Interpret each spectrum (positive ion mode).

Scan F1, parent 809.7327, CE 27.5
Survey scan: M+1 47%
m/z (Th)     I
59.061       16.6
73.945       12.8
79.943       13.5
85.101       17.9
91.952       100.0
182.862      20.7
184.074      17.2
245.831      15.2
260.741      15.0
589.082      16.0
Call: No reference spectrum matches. No confident formula. Fragments with one fitting formula: 85.101 C6H13+, 59.061 C2H7N2+. tR 1215 s.

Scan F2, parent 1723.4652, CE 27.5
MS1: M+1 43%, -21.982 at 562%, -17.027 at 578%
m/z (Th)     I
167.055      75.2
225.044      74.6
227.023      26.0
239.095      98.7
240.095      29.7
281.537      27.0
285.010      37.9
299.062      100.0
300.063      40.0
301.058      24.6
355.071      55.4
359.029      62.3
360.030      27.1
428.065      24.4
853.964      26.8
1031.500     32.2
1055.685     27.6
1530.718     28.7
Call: Likely siloxane background ion. Confidence 0.95. tR 1221 s.

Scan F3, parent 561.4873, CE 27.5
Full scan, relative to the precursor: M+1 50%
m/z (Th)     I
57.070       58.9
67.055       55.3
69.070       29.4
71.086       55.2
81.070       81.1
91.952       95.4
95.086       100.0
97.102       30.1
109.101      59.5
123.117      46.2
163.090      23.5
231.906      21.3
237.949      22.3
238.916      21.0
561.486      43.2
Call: Tentative composition C36H65O4+. tR 1237 s.
Peak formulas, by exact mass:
561.486 precursor
123.117 C9H15+
109.101 C8H13+
97.102 C7H13+
95.086 C7H11+
81.070 C6H9+
71.086 C5H11+
69.070 C5H9+
67.055 C5H7+
57.070 C4H9+

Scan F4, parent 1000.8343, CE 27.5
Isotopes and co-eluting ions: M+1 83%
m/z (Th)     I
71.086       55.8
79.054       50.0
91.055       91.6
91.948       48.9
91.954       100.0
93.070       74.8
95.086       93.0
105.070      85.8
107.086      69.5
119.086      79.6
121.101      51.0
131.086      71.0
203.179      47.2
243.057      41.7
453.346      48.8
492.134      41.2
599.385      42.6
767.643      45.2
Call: Tentative composition C65H110NO6+. Confidence 0.74. tR 1243 s.
Peak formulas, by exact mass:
203.179 C15H23+
131.086 C10H11+
121.101 C9H13+
119.086 C9H11+
107.086 C8H11+
105.070 C8H9+
95.086 C7H11+
93.070 C7H9+
91.055 C7H7+
79.054 C6H7+
71.086 C5H11+

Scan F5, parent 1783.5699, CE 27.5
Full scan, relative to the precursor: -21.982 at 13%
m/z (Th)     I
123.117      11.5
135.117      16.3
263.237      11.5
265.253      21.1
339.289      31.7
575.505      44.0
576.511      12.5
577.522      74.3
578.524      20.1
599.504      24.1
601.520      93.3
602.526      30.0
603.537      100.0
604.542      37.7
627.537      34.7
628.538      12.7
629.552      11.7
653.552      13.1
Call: Composition C114H208NO12+; not identified further. This ion alone may not settle the call. Some main peaks are unassigned, so the spectrum may be mixed. tR 1253 s.

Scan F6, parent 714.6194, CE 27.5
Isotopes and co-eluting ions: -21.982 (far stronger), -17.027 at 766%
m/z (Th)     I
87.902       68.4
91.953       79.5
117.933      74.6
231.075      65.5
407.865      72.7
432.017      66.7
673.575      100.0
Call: Composition C49H80NO2+; not identified further. A better scan would help confirm this. Some main peaks are unassigned, so the spectrum may be mixed. tR 1289 s.

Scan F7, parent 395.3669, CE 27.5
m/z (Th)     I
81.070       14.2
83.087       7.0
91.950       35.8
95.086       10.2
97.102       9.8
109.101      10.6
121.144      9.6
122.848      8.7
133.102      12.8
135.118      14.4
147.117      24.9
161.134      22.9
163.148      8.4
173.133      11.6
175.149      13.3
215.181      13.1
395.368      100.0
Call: Tentative composition C29H47+. Confidence 0.80. tR 1289 s.
Peak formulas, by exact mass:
395.368 precursor
215.181 C16H23+
175.149 C13H19+
173.133 C13H17+
163.148 C12H19+
161.134 C12H17+
147.117 C11H15+
135.118 C10H15+
133.102 C10H13+
109.101 C8H13+
97.102 C7H13+
95.086 C7H11+
81.070 C6H9+

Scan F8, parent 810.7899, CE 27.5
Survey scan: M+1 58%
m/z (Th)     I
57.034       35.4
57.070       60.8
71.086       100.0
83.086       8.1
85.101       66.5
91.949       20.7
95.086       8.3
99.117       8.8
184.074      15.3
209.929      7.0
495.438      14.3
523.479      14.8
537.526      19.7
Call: Likely formula C51H100O5 ([M+NH4]+, ion C51H104NO5+). Confidence 0.86. tR 1300 s.
Peak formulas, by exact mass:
537.526 C35H69O3+
99.117 C7H15+
95.086 C7H11+
85.101 C6H13+
83.086 C6H11+
71.086 C5H11+
57.070 C4H9+
57.034 C3H5O+

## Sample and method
MS platform: Thermo Q Exactive Orbitrap
Run type: pooled QC
Sample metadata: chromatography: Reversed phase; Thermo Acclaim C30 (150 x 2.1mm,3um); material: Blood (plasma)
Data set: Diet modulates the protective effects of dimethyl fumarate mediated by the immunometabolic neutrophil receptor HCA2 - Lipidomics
